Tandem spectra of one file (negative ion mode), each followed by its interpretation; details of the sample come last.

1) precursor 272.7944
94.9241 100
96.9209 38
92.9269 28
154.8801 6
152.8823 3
Likely inorganic or metal-containing ion. Estimated probability 0.80.

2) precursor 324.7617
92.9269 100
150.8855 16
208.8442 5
Likely inorganic or metal-containing ion. Estimated probability 0.80.

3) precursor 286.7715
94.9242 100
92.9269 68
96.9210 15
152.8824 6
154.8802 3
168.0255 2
Likely inorganic or metal-containing ion. Estimated probability 0.80.

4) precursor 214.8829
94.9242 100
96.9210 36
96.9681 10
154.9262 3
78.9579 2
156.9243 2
Likely inorganic or metal-containing ion. Estimated probability 0.80.

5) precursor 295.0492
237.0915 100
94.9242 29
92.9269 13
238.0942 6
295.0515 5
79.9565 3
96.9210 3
Likely inorganic or metal-containing ion. Estimated probability 0.80.

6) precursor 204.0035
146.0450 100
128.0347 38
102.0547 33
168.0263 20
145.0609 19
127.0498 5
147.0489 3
Neutral losses: HCl to 168.0263.

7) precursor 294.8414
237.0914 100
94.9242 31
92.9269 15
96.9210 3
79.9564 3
Likely inorganic or metal-containing ion. Estimated probability 0.80.

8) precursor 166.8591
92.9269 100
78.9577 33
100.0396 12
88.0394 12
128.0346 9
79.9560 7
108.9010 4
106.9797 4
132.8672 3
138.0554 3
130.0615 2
No annotation.

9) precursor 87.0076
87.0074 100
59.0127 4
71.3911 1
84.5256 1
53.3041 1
Neutral losses: CO to 59.0127. The ion is C3H3O3-. May be an in-source fragment. Estimated probability 0.98.

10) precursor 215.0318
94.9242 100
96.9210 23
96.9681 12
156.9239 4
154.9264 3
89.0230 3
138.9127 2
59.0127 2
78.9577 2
Likely inorganic or metal-containing ion. Estimated probability 0.80.

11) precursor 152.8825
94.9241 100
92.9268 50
Likely inorganic or metal-containing ion. Estimated probability 0.80.

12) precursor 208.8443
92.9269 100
Likely inorganic or metal-containing ion. Estimated probability 0.80.

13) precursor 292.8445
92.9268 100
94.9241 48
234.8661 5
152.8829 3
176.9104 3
Likely inorganic or metal-containing ion. Estimated probability 0.80.

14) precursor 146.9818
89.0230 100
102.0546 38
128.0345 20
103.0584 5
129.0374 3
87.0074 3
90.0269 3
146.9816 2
Unassigned.

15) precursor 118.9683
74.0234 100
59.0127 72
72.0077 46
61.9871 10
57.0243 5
No annotation.

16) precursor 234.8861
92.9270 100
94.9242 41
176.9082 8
Likely inorganic or metal-containing ion. Estimated probability 0.80.

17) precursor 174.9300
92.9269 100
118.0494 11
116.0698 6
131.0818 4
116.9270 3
Probably not a sample metabolite as such: salt cluster ion, C2H3O2Cl2Na2-. Estimated probability 0.97.

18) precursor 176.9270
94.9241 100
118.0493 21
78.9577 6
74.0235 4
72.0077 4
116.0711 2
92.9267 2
Likely inorganic or metal-containing ion. Estimated probability 0.80.

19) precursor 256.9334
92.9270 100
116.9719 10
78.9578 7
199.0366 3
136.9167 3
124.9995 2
Likely inorganic or metal-containing ion. Estimated probability 0.80.

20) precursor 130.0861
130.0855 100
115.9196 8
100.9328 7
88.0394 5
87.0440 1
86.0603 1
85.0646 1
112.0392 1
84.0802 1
Neutral losses: C3H6 to 88.0394. Peaks explained: 88.0394 C3H6NO2-, 87.0440 C4H7O2-, 86.0603 C4H8NO-. Best ion formula, uncertain: C6H12NO2-.

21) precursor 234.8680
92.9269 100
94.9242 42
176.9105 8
Likely inorganic or metal-containing ion. Estimated probability 0.80.

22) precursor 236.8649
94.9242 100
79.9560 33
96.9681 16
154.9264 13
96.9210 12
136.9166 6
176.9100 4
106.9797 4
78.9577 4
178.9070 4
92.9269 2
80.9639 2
Likely inorganic or metal-containing ion. Estimated probability 0.80.

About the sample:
Study organism: Rattus norvegicus
Acquired on: Thermo Q Exactive HF-X Orbitrap
Method: negative ion mode, reversed phase HSS T3
This injection: chromatography: Reversed phase; ACQUITY UPLC HSS T3 (100 x 2.1mm,1.8um); material: Rat H9C2 cell line
Study: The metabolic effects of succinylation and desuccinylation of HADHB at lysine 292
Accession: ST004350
